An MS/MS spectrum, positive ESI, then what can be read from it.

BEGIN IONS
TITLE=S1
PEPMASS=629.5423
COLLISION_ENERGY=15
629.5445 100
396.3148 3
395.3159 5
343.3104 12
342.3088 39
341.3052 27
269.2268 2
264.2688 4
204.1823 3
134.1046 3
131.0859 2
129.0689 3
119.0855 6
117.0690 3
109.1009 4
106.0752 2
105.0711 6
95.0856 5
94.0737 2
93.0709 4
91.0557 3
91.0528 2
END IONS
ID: Tentative composition C41H71O4+. The selected precursor is its M+2 isotope peak. (p = 0.59). Retention time: 13.6 min.

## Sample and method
Acquired on: Waters SYNAPT G2-S
